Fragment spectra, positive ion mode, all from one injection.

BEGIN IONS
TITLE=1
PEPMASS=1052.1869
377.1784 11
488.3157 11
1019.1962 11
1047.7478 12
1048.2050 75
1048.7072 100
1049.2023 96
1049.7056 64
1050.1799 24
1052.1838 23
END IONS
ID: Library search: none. Formula: undetermined. RT = 13.0 min

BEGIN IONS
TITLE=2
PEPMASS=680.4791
337.1033 24
365.1354 51
495.2651 79 C30H40O4P+
496.2693 28
551.3273 100 C34H48O4P+
552.3329 33
607.3904 75 C38H56O4P+
608.3926 31
663.4507 43 C42H64O4P+
664.4570 18
END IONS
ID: Likely Tris(2,4-di-tert-butylphenyl)phosphate, CC(C)(C)c1ccc(OP(=O)(Oc2ccc(C(C)(C)C)cc2C(C)(C)C)Oc2ccc(C(C)(C)C)cc2C(C)(C)C)c(C(C)(C)C)c1 (C42H63O4P, [M+NH4]+). Class: Organic phosphoric acids and derivatives. A better scan would help confirm this. Estimated probability 0.75. RT = 12.6 min.
Ranked candidates for C42H63O4P [M+NH4]+: Tris(2,4-di-tert-butylphenyl)phosphate, CC(C)(C)c1ccc(OP(=O)(Oc2ccc(C(C)(C)C)cc2C(C)(C)C)Oc2ccc(C(C)(C)C)cc2C(C)(C)C)c(C(C)(C)C)c1: 0.75 | not listed: 0.25

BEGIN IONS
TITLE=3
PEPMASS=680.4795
337.1030 40
365.1346 100
366.1381 26
495.2631 70 C30H40O4P+
551.3268 87 C34H48O4P+
552.3298 25
607.3896 75 C38H56O4P+
608.3947 26
663.4547 47 C42H64O4P+
664.4559 25
END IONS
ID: Best ion formula, uncertain: C42H67NO4P+. Class: Organic phosphoric acids and derivatives. A better scan would help confirm this. Estimated probability 0.83. RT = 12.6 min

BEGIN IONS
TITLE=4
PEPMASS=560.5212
90.9788 7
255.2310 100 C16H31O2+
256.2343 19
258.2425 6 C15H32NO2+
259.1651 6
261.1371 8
267.2653 6
282.2694 9
357.2498 7
544.3986 7
END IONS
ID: Likely formula C33H66O5 ([M+NH4]+, ion C33H70NO5+). A better scan would help confirm this. Estimated probability 0.84. RT = 12.9 min

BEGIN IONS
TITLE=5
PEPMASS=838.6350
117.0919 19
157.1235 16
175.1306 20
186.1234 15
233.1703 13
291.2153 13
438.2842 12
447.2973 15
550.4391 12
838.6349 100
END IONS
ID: Best ion formula, uncertain: C46H89NNaO10+. This ion alone may not settle the call. RT = 12.7 min

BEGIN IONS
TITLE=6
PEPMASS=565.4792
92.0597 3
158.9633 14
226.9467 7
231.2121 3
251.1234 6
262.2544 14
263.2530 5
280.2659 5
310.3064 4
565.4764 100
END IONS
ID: Best ion formula, uncertain: C33H66NaO5+. This ion alone may not settle the call. RT = 13.1 min

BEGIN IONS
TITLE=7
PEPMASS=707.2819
365.1351 100 C20H22NaO5+
366.1380 26
495.2635 11 C35H36NaO+
551.3217 8
607.3860 15
608.3979 6
663.4667 6
686.7990 11
687.4701 5
705.5731 7
END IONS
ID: Best ion formula, uncertain: C40H44NaO10+. A better scan would help confirm this. Estimated probability 0.78. RT = 12.7 min

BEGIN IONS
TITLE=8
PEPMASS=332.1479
94.0638 4
105.0334 100 C7H5O+ benzoyl
109.0479 6
149.0603 75
150.0621 18
END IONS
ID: Likely Diethylene glycol dibenzoate, O=C(OCCOCCOC(=O)c1ccccc1)c1ccccc1 (C18H18O5, [M+NH4]+). A better scan would help confirm this. Estimated probability 0.78. RT = 12.8 min.
Ranked candidates for C18H18O5 [M+NH4]+: Diethylene glycol dibenzoate, O=C(OCCOCCOC(=O)c1ccccc1)c1ccccc1: 0.78 | not listed: 0.22

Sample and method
Sample origin: Homo sapiens
Instrument: maXis
Study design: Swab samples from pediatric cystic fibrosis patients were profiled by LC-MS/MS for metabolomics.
Method: maXis LC-MS/MS
Clinical group: pediatric cystic fibrosis
Title: Pediatric CF samples
